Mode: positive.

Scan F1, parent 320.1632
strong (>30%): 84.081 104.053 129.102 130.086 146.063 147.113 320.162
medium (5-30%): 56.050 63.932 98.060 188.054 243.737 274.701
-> Candidate ion formulas, none certain: C13H26N3O4S+, score 0.70. The first would be C13H25N3O4S as [M+H]+. Assuming C13H26N3O4S+: assigned ions: 147.113 C6H15N2O2+, 146.063 C6H12NOS+, 130.086 C6H12NO2+, 129.102 C6H13N2O+, 104.053 C4H10NS+, 98.060 C5H8NO+, 84.081 C5H10N+, 56.050 C3H6N+. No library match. Retention 30 s.

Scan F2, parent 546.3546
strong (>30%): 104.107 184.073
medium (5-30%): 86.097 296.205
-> Probably LPC 20:3, C28H52NO7P, as [M+H]+. Retention 375 s.
Peak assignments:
- m/z 86.097 C5H12N+
- m/z 104.107 C5H14NO+
- m/z 184.073 C5H15NO4P+

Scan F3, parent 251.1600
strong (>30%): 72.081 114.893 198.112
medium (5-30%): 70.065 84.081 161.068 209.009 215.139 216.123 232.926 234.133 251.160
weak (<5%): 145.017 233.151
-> Ion C10H23N2O5+, likely [M+H]+ of C10H22N2O5; structure open. Likely class: Organooxygen compounds. Retention 14 s.
Peak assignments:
- m/z 70.065 C4H8N+
- m/z 72.081 C4H10N+
- m/z 84.081 C5H10N+
- m/z 198.112 C10H16NO3+
- m/z 215.139 C10H19N2O3+
- m/z 216.123 C10H18NO4+
- m/z 234.133 C10H20NO5+
- m/z 251.160 precursor
Structure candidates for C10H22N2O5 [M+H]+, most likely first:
- NCCCCNCC(=O)C(O)C(O)C(O)CO (in silico), p=0.08
- NCCCCNCC1(O)OCC(O)C(O)C1O (in silico), p=0.05
- NCCCCNCC1(O)OC(CO)C(O)C1O (in silico), p=0.04
- something else, p=0.83

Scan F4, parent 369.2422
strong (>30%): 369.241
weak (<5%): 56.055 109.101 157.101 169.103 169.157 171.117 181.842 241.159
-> Best ion formula, uncertain: C24H33O3+. Retention 362 s.
Peak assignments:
- m/z 109.101 C8H13+
- m/z 157.101 C12H13+
- m/z 171.117 C13H15+
- m/z 241.159 C17H21O+
- m/z 369.241 precursor
Structure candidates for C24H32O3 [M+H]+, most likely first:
- CCC12CCC3C4CCC(=O)C=C4C(CO)CC3C1C1CC1C21C=CCO1, p=0.22
- CC12CCC=CC1=CC(CO)C1C2CCC2(C)C1C1CC1C21CCC(=O)O1, p=0.08
- CCC1Cc2cc(CO)ccc2C2CCC3(C)C(CC4CC5OC5C43O)C12, p=0.07
- something else, p=0.63

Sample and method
Species: Rattus
MS platform: Q Exactive
Preparation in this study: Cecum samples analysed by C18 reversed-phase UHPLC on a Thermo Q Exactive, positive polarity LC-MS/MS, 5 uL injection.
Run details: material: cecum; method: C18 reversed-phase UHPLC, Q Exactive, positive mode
Data set: SEED - Rat Cecum
Keywords: SEED, CMI, rat, cecum
